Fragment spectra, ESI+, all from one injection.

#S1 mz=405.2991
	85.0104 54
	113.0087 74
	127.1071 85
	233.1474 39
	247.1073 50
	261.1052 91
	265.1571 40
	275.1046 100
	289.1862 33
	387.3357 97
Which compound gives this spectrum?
Best ion formula, uncertain: C25H41O4+. A better scan would help confirm this. Some main peaks are unassigned, so the spectrum may be mixed. RT 34.4 min.

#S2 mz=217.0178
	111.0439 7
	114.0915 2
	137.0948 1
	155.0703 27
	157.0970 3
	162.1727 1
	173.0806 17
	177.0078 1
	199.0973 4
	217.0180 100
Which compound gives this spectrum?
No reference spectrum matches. No confident formula. Small ions: 111.0439 C6H7O2+. RT 34.6 min.

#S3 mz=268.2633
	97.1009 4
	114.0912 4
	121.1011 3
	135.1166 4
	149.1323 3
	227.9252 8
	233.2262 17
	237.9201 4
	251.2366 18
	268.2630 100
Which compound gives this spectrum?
Fragments: 251.2366 C17H31O+, 233.2262 C17H29+. Tentatively the lipid FA 17:1 amide (C17H33NO, [M+H]+). (p = 0.58). RT 34.7 min.

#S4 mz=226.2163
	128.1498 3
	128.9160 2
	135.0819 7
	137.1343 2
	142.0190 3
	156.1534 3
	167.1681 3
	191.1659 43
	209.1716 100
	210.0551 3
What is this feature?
Ion formula C14H28NO+; adduct and structure open. A better scan would help confirm this. Some main peaks are unassigned, so the spectrum may be mixed. RT 34.8 min.

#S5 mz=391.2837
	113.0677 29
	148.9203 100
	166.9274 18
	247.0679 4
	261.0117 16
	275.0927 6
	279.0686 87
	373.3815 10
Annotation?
Best ion formula, uncertain: C24H39O4+. A better scan would help confirm this. Some main peaks are unassigned, so the spectrum may be mixed. RT 35.1 min.

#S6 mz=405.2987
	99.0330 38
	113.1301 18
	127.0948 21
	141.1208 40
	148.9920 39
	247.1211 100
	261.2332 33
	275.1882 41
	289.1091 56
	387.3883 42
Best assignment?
Best ion formula, uncertain: C25H41O4+. A better scan would help confirm this. Some main peaks are unassigned, so the spectrum may be mixed. RT 35.3 min.

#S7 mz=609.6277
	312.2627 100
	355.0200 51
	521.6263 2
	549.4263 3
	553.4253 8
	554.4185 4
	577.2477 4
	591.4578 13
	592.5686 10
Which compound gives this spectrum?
Reads as siloxane background ion. A better scan would help confirm this. (p = 0.93). RT 35.4 min.

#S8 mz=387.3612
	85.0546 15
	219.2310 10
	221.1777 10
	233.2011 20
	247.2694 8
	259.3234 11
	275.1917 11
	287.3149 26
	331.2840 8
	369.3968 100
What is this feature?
Ion formula C27H47O+; adduct and structure open. A better scan would help confirm this. Some main peaks are unassigned, so the spectrum may be mixed. RT 35.5 min.

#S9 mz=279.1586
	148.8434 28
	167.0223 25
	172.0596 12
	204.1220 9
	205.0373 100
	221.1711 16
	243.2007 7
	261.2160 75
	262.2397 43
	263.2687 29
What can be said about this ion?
Ion formula C16H23O4+; adduct and structure open. A better scan would help confirm this. Some main peaks are unassigned, so the spectrum may be mixed. RT 35.5 min.

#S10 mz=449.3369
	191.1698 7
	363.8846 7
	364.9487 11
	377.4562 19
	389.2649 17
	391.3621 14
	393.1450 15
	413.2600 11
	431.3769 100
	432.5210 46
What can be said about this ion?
Best ion formula, uncertain: C26H45N2O4+. A better scan would help confirm this. RT 35.8 min.

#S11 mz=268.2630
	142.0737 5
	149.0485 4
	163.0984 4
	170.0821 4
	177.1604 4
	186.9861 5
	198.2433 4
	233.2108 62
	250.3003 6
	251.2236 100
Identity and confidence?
Best ion formula, uncertain: C17H34NO+. RT 35.9 min.

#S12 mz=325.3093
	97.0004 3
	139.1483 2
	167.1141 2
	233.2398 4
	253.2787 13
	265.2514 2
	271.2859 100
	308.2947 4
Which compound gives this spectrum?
Ion formula C21H41O2+; adduct and structure open. A better scan would help confirm this. RT 35.9 min.

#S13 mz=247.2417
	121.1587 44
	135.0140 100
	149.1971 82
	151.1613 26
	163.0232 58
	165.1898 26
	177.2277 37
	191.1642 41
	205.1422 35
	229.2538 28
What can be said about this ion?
Ion formula C18H31+; adduct and structure open. A better scan would help confirm this. Some main peaks are unassigned, so the spectrum may be mixed. RT 36.0 min.

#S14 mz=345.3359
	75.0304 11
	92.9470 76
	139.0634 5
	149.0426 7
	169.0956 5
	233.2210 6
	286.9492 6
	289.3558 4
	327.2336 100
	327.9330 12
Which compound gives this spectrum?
Best ion formula, uncertain: C21H45O3+. A better scan would help confirm this. Some main peaks are unassigned, so the spectrum may be mixed. RT 36.3 min.

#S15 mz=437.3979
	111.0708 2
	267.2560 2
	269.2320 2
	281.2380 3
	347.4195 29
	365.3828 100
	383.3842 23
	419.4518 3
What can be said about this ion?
Best ion formula, uncertain: C28H53O3+. A better scan would help confirm this. Some main peaks are unassigned, so the spectrum may be mixed. RT 36.4 min.

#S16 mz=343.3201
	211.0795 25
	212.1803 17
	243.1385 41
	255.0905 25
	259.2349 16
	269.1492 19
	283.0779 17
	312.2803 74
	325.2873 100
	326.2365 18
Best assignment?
Best ion formula, uncertain: C21H43O3+. RT 36.4 min.

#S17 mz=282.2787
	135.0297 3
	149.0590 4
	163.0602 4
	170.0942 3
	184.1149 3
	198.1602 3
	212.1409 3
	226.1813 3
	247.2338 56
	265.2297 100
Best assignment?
Best ion formula, uncertain: C18H36NO+. Some main peaks are unassigned, so the spectrum may be mixed. RT 36.5 min.

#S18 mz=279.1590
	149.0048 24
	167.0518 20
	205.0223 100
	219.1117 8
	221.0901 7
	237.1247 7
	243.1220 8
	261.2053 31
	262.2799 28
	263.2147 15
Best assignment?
Best ion formula, uncertain: C16H23O4+. A better scan would help confirm this. Some main peaks are unassigned, so the spectrum may be mixed. RT 36.6 min.

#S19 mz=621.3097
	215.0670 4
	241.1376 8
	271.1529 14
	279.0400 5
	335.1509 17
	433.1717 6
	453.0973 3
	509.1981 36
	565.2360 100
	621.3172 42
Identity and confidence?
Ion formula C33H51O7P2+; adduct and structure open. A better scan would help confirm this. Some main peaks are unassigned, so the spectrum may be mixed. RT 36.8 min.

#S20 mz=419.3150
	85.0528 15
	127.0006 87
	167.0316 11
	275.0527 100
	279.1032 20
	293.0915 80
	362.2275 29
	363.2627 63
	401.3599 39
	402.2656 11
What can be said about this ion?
Ion formula C26H43O4+; adduct and structure open. A better scan would help confirm this. Some main peaks are unassigned, so the spectrum may be mixed. RT 36.9 min.

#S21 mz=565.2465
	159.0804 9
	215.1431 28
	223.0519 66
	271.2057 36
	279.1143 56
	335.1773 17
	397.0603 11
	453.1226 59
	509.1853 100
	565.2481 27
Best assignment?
Peaks explained: 509.1853 C25H35O7P2+, 223.0519 C11H12O3P+. Best ion formula, uncertain: C29H43O7P2+. (p = 0.58). RT 36.9 min.

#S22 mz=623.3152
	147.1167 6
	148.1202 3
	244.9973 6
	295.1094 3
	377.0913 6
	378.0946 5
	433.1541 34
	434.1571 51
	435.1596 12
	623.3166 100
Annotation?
Best ion formula, uncertain: C33H51O7P2+. What was isolated is the M+2 isotope of that ion. RT 36.9 min.

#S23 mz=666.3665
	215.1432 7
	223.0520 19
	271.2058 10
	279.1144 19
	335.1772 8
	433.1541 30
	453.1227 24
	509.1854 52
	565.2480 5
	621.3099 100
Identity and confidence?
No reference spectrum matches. Candidate ion formulas, none certain: C35H58NO7P2+ 0.33. Neutral losses: C2H7N to 621.3099. RT 37.0 min.

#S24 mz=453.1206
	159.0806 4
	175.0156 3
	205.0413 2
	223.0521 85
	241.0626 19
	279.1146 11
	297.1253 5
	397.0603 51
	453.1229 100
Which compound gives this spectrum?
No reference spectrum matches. Candidate ion formulas, none certain: C21H27O7P2+ 0.09. RT 37.2 min.

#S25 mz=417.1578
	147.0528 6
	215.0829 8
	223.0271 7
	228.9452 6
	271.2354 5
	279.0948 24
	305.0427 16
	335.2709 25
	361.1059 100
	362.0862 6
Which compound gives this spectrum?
Best ion formula, uncertain: C19H31O6P2+. A better scan would help confirm this. RT 37.5 min.

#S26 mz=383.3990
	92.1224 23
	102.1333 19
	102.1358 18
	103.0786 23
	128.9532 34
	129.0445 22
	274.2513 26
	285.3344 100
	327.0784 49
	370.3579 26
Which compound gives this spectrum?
Best ion formula, uncertain: C24H51N2O+. A better scan would help confirm this. RT 37.8 min.

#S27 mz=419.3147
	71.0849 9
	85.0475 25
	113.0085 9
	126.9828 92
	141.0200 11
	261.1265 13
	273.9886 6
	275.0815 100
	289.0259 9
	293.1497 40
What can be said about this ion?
Ion formula C26H43O4+; adduct and structure open. A better scan would help confirm this. Some main peaks are unassigned, so the spectrum may be mixed. RT 37.9 min.

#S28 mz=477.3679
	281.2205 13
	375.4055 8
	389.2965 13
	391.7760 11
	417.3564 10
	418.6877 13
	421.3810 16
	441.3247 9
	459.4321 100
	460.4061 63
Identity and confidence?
Best ion formula, uncertain: C28H49N2O4+. A better scan would help confirm this. RT 38.0 min.

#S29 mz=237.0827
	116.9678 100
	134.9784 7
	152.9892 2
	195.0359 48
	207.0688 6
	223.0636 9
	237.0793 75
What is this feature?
Likely calcium adduct ion: CaC8H21O3S+. (p = 0.93). RT 38.1 min.

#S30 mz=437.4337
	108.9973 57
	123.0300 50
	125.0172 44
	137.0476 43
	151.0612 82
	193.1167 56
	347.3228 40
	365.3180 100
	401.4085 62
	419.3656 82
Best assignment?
Ion formula C29H57O2+; adduct and structure open. A better scan would help confirm this. Some main peaks are unassigned, so the spectrum may be mixed. RT 38.1 min.

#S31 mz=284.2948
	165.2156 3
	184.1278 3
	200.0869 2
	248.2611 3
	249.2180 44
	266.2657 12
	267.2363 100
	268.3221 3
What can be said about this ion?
Best ion formula, uncertain: C18H38NO+. A better scan would help confirm this. RT 38.3 min.

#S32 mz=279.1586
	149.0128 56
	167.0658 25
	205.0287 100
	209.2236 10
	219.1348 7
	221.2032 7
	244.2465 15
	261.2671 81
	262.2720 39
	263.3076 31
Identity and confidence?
Ion formula C16H23O4+; adduct and structure open. A better scan would help confirm this. RT 38.4 min.

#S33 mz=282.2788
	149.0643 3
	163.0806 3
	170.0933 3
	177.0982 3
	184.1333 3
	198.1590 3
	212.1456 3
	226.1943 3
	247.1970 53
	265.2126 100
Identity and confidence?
Ion formula C18H36NO+; adduct and structure open. A better scan would help confirm this. Some main peaks are unassigned, so the spectrum may be mixed. RT 38.7 min.

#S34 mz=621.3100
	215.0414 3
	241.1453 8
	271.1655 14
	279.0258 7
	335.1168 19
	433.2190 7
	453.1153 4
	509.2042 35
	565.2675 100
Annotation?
Ion formula C33H51O7P2+; adduct and structure open. A better scan would help confirm this. RT 38.9 min.

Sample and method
Organism or sample type: Homo sapiens
Acquired on: LTQ Orbitrap Velos
Sample: method: lipidomics, positive mode; time: 7 hours; material: Calu-3 2B4 cells; treatment: MERS-CoV delta4b mutant infection
Title: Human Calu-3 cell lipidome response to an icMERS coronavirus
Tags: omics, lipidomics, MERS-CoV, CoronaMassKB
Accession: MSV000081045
